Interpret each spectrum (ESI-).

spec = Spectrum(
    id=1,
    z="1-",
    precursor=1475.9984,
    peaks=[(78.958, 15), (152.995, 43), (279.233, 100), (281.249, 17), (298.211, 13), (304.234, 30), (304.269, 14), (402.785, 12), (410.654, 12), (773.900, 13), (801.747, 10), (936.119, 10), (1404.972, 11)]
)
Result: Tentative composition C83H145O17P2-. Confidence 0.55. It comes off at 8.7 min. Collision energy 30.
Peaks:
  281.249 = C18H33O2-
  279.233 = C18H31O2-
  152.995 = C3H6O5P-

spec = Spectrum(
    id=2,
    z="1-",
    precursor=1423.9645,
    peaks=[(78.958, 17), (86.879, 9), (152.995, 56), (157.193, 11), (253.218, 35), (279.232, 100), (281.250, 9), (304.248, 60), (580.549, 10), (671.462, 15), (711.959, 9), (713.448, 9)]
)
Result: Ion C79H141O17P2-, likely [M-H]- of C79H142O17P2; structure open. Likely class: Glycerophospholipids. Confidence 0.76. It comes off at 8.5 min. Collision energy 30.
Peaks:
  279.232 = C18H31O2-
  253.218 = C16H29O2-
  152.995 = C3H6O5P-

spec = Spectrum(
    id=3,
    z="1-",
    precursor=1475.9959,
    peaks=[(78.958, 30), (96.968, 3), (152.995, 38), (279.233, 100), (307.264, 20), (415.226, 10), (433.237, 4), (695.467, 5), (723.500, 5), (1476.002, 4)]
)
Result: Tentative composition C83H145O17P2-. This scan alone may not settle the call. Confidence 0.78. It comes off at 8.5 min. Collision energy 30.
Peaks:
  1476.002 = C83H145O17P2- precursor
  415.226 = C21H36O6P-
  307.264 = C20H35O2-
  279.233 = C18H31O2-
  152.995 = C3H6O5P-

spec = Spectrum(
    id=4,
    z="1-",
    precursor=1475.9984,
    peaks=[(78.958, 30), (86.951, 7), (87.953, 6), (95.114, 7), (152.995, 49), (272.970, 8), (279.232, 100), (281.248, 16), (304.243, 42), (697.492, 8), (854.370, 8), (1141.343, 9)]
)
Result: A weak lead: CL 74:8, C83H146O17P2, [M-H]-. This scan alone may not settle the call. Confidence 0.69. It comes off at 8.7 min. Collision energy 30.
Peaks:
  281.248 = C18H33O2-
  279.232 = C18H31O2-
  152.995 = C3H6O5P-

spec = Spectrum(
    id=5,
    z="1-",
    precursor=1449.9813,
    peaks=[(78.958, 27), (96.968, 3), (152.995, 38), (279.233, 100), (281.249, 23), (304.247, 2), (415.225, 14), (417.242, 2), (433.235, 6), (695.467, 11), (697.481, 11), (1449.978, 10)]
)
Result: Tentative composition C81H143O17P2-. This scan alone may not settle the call. Confidence 0.70. It comes off at 8.6 min. Collision energy 30.
Peaks:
  1449.978 = C81H143O17P2- precursor
  433.235 = C21H38O7P-
  415.225 = C21H36O6P-
  281.249 = C18H33O2-
  279.233 = C18H31O2-

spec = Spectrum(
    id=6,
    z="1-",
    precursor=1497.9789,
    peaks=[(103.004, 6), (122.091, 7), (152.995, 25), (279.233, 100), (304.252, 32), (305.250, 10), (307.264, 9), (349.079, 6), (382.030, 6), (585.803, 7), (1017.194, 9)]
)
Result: Tentative composition C83H144NaO17P2-. Another ion of the same compound would help confirm this. Confidence 0.78. It comes off at 8.6 min. Collision energy 30.
Peaks:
  307.264 = C20H35O2-
  305.250 = C20H33O2-
  279.233 = C18H31O2-
  103.004 = C3H3O4-

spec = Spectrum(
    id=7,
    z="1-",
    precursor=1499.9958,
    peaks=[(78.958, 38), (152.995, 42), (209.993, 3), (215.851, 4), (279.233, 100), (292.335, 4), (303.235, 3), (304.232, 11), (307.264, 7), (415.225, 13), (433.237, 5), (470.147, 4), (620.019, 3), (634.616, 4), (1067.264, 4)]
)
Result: Tentative composition C85H145O17P2-. This scan alone may not settle the call. Confidence 0.73. It comes off at 8.4 min. Collision energy 30.
Peaks:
  415.225 = C21H36O6P-
  307.264 = C20H35O2-
  279.233 = C18H31O2-

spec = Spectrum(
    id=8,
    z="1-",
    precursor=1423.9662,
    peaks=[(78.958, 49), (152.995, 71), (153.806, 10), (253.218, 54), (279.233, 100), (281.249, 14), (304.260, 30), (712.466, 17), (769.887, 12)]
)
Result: Ion C79H141O17P2-, likely [M-H]- of C79H142O17P2; structure open. Likely class: Glycerophospholipids. Confidence 0.79. It comes off at 8.4 min. Collision energy 30.
Peaks:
  281.249 = C18H33O2-
  279.233 = C18H31O2-
  253.218 = C16H29O2-
  152.995 = C3H6O5P-

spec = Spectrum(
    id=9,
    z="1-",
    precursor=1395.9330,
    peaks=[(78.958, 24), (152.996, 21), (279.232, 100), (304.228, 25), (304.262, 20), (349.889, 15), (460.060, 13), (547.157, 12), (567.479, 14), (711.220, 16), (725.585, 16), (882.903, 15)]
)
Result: Tentative composition C77H137O17P2-. Confidence 0.68. It comes off at 8.1 min. Collision energy 30.
Peaks:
  279.232 = C18H31O2-
  152.996 = C3H6O5P-

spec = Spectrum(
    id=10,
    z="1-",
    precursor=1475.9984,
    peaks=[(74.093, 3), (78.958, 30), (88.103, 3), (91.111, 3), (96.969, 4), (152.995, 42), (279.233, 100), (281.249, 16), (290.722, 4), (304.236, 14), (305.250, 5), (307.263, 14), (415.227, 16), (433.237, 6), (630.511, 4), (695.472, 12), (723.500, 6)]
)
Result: A weak lead: CL 74:8, C83H146O17P2, [M-H]-. This scan alone may not settle the call. Confidence 0.69. It comes off at 8.7 min. Collision energy 30.
Peaks:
  307.263 = C20H35O2-
  305.250 = C20H33O2-
  281.249 = C18H33O2-
  279.233 = C18H31O2-
  152.995 = C3H6O5P-

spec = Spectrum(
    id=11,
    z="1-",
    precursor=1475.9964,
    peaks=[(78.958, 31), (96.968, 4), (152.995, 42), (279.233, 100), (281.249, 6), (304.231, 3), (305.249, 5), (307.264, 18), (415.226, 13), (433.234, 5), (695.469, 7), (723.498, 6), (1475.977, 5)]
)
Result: A weak lead: CL 74:8, C83H146O17P2, [M-H]-. This scan alone may not settle the call. Confidence 0.69. It comes off at 8.6 min. Collision energy 30.
Peaks:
  433.234 = C21H38O7P-
  307.264 = C20H35O2-
  305.249 = C20H33O2-
  281.249 = C18H33O2-
  279.233 = C18H31O2-
  152.995 = C3H6O5P-

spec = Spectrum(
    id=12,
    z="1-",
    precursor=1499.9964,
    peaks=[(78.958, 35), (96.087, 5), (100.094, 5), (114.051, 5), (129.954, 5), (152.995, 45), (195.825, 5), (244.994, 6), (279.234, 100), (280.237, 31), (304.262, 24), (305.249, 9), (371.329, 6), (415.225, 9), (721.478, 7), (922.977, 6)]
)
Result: A weak lead: CL 76:10, C85H146O17P2, [M-H]-. This scan alone may not settle the call. Confidence 0.69. It comes off at 8.3 min. Collision energy 30.
Peaks:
  415.225 = C21H36O6P-
  305.249 = C20H33O2-
  279.234 = C18H31O2-
  244.994 = C8H5O9-
  152.995 = C3H6O5P-

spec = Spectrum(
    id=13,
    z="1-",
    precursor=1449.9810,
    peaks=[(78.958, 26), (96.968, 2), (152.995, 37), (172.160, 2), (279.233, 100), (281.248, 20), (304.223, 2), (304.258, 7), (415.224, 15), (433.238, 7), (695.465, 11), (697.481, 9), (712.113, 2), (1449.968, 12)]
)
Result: Tentative composition C81H143O17P2-. This scan alone may not settle the call. Confidence 0.70. It comes off at 8.6 min. Collision energy 30.
Peaks:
  1449.968 = C81H143O17P2- precursor
  415.224 = C21H36O6P-
  281.248 = C18H33O2-
  279.233 = C18H31O2-

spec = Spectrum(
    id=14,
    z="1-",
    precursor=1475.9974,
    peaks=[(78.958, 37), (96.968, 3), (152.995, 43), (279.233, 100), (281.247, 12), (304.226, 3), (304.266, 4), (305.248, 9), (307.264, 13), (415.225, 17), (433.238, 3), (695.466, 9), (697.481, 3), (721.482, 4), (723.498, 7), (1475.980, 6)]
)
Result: A weak lead: CL 74:8, C83H146O17P2, [M-H]-. This scan alone may not settle the call. Confidence 0.69. It comes off at 8.6 min. Collision energy 30.
Peaks:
  1475.980 = C83H145O17P2- precursor
  415.225 = C21H36O6P-
  307.264 = C20H35O2-
  305.248 = C20H33O2-
  281.247 = C18H33O2-
  279.233 = C18H31O2-
  152.995 = C3H6O5P-

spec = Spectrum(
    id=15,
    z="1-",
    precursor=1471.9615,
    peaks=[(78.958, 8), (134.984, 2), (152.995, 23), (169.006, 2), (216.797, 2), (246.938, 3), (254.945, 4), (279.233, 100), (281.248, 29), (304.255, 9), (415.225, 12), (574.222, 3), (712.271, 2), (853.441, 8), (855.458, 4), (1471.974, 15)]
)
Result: Tentative composition C81H142NaO17P2-. Another ion of the same compound would help confirm this. Confidence 0.70. It comes off at 8.6 min. Collision energy 30.
Peaks:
  1471.974 = C81H142NaO17P2- precursor
  281.248 = C18H33O2-
  279.233 = C18H31O2-

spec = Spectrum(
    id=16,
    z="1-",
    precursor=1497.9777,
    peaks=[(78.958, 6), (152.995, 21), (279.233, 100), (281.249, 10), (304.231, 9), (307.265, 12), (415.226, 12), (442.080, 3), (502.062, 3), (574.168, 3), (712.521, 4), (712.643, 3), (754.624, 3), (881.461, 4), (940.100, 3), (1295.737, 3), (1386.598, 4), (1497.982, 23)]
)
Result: Tentative composition C83H144NaO17P2-. Another ion of the same compound would help confirm this. Confidence 0.75. It comes off at 8.6 min. Collision energy 30.
Peaks:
  1497.982 = C83H144NaO17P2- precursor
  307.265 = C20H35O2-
  281.249 = C18H33O2-
  279.233 = C18H31O2-

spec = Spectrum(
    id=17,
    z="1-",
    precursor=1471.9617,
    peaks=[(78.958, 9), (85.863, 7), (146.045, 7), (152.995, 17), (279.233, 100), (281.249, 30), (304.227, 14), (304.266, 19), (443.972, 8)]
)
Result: Tentative composition C81H142NaO17P2-. Another ion of the same compound would help confirm this. Confidence 0.70. It comes off at 8.6 min. Collision energy 30.
Peaks:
  281.249 = C18H33O2-
  279.233 = C18H31O2-

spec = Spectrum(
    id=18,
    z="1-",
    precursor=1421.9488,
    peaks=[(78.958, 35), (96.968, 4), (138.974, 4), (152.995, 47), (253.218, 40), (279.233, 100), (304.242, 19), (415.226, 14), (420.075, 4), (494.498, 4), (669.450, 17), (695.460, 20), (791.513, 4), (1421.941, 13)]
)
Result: Tentative composition C79H139O17P2-. This scan alone may not settle the call. Confidence 0.69. It comes off at 8.1 min. Collision energy 30.
Peaks:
  1421.941 = C79H139O17P2- precursor
  279.233 = C18H31O2-
  253.218 = C16H29O2-
  152.995 = C3H6O5P-

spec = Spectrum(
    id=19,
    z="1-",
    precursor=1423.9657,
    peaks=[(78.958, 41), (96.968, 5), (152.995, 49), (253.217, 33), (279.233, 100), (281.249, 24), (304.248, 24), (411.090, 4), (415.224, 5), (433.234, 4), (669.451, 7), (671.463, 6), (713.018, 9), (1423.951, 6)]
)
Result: Ion C79H141O17P2-, likely [M-H]- of C79H142O17P2; structure open. Likely class: Glycerophospholipids. Confidence 0.81. It comes off at 8.5 min. Collision energy 30.
Peaks:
  1423.951 = C79H141O17P2- precursor
  433.234 = C21H38O7P-
  415.224 = C21H36O6P-
  281.249 = C18H33O2-
  279.233 = C18H31O2-
  253.217 = C16H29O2-
  152.995 = C3H6O5P-

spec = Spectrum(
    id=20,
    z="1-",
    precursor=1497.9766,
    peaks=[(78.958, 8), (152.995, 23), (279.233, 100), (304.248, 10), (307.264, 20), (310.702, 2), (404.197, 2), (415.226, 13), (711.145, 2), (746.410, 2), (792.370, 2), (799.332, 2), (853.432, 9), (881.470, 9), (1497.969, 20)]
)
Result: Tentative composition C83H144NaO17P2-. Another ion of the same compound would help confirm this. Confidence 0.78. It comes off at 8.6 min. Collision energy 30.
Peaks:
  1497.969 = C83H144NaO17P2- precursor
  307.264 = C20H35O2-
  279.233 = C18H31O2-

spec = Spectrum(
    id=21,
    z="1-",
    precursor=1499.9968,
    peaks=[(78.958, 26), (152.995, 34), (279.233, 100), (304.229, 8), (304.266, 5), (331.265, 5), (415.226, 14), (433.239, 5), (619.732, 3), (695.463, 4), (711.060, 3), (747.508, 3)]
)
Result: A weak lead: CL 76:10, C85H146O17P2, [M-H]-. This scan alone may not settle the call. Confidence 0.69. It comes off at 8.4 min. Collision energy 30.
Peaks:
  433.239 = C28H33O4-
  415.226 = C21H36O6P-
  331.265 = C22H35O2-
  279.233 = C18H31O2-

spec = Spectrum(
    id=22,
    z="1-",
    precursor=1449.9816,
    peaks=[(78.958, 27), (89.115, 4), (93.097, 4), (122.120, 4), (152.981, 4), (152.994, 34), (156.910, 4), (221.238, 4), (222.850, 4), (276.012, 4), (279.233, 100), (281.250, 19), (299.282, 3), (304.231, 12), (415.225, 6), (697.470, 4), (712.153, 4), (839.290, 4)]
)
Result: Tentative composition C81H143O17P2-. This scan alone may not settle the call. Confidence 0.70. It comes off at 8.6 min. Collision energy 30.
Peaks:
  415.225 = C21H36O6P-
  281.250 = C18H33O2-
  279.233 = C18H31O2-

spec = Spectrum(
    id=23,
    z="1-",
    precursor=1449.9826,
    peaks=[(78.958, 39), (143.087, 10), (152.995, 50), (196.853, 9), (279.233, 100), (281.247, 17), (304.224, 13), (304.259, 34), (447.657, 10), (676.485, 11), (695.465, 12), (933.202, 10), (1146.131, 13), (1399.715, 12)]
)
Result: Tentative composition C81H143O17P2-. This scan alone may not settle the call. Confidence 0.70. It comes off at 8.7 min. Collision energy 30.
Peaks:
  279.233 = C18H31O2-
  152.995 = C3H6O5P-
  143.087 = C11H11-

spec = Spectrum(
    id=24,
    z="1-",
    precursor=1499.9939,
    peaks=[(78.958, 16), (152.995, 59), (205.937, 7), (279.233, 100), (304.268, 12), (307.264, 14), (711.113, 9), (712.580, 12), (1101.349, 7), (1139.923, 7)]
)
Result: Tentative composition C85H145O17P2-. This scan alone may not settle the call. Confidence 0.73. It comes off at 8.5 min. Collision energy 30.
Peaks:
  307.264 = C20H35O2-
  279.233 = C18H31O2-
  152.995 = C3H6O5P-

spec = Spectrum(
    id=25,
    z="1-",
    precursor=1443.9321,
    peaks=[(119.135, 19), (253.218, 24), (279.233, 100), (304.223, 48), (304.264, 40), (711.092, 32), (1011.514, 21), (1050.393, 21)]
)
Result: Tentative composition C79H138NaO17P2-. Another ion of the same compound would help confirm this. It comes off at 8.1 min. Collision energy 30.

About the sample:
Species: Homo sapiens
MS platform: Thermo Q Exactive HF hybrid Orbitrap
Study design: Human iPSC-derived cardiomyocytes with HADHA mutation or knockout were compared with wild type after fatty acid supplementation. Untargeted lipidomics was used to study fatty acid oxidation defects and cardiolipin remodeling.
Run details: mass range: highmz; material: iPSC-derived cardiomyocytes; method: reversed phase C18, negative mode; treatment: fatty acid supplementation; time: 12 days; genotype: wild type
Dataset: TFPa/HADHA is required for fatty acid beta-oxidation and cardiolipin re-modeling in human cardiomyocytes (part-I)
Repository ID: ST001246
